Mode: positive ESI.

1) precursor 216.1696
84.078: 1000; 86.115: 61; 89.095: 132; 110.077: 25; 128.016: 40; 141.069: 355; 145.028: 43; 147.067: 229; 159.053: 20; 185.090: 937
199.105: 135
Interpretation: Composition C10H22N3O2+; not identified further. This scan alone may not settle the call. Some main peaks are unassigned, so the spectrum may be mixed. Retention time: 3.6 min.

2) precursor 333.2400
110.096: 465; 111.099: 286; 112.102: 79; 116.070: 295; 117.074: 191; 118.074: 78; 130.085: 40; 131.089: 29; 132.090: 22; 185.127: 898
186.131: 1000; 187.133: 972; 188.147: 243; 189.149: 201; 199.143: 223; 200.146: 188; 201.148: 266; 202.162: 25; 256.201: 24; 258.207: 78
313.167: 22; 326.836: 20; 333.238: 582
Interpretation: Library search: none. No formula scored well. By mass alone: 116.070 C5H10NO2+, 110.096 C7H12N+. Retention time: 3.7 min.

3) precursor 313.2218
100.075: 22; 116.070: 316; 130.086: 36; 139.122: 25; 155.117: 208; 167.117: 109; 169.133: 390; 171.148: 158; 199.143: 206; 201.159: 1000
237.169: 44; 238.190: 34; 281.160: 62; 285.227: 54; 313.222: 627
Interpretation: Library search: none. Candidate ion formulas, none certain: C15H29N4O3+ (96% of fragment height). By mass alone: 116.070 C5H10NO2+. Retention time: 3.9 min.

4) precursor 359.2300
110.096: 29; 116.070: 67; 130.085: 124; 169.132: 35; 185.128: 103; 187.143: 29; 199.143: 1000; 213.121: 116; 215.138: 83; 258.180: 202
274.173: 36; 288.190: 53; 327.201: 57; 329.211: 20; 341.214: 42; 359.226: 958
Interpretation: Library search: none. Candidate ion formulas, none certain: C21H31N2O3+ (52% of fragment height). By mass alone: 116.070 C5H10NO2+. Retention time: 3.9 min.

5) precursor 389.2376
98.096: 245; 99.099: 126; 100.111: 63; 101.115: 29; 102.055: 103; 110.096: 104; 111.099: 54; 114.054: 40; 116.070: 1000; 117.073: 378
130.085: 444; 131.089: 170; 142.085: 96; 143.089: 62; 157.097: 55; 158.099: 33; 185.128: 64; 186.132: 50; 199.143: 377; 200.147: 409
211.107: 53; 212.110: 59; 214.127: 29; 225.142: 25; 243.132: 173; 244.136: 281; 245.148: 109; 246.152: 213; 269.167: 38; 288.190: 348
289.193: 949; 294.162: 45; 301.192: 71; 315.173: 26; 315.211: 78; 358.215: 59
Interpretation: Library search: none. No formula scored well. By mass alone: 157.097 C7H13N2O2+, 116.070 C5H10NO2+, 110.096 C7H12N+, 102.055 C4H8NO2+, 100.111 C6H14N+, 98.096 C6H12N+. Retention time: 4.0 min.

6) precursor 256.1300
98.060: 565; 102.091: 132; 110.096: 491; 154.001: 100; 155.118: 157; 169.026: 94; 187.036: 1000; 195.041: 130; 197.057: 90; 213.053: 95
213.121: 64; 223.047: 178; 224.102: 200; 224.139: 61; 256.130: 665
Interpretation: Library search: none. No formula scored well. By mass alone: 155.118 C8H15N2O+, 110.096 C7H12N+, 102.091 C5H12NO+, 98.060 C5H8NO+. Retention time: 4.2 min.

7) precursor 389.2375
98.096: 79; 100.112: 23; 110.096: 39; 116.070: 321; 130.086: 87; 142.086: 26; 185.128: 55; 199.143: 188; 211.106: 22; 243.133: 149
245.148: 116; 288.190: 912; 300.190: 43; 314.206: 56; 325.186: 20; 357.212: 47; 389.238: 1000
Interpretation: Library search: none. Candidate ion formulas, none certain: C17H33N4O6+ (100% of fragment height). By mass alone: 116.070 C5H10NO2+, 98.096 C6H12N+. Retention time: 4.4 min.

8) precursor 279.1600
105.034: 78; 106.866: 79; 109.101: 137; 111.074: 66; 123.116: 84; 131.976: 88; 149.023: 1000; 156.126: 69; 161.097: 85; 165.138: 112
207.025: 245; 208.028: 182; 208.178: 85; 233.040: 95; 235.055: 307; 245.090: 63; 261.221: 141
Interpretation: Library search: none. No formula scored well. By mass alone: 165.138 C10H17N2+, 123.116 C9H15+, 109.101 C8H13+. Retention time: 4.4 min.

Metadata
Source: Mus musculus
Instrument: LTQ Orbitrap Velos
Sample: material: lung; method: lipidomics LC-MS/MS positive mode, LTQ Orbitrap Velos; time: 1 days
Study: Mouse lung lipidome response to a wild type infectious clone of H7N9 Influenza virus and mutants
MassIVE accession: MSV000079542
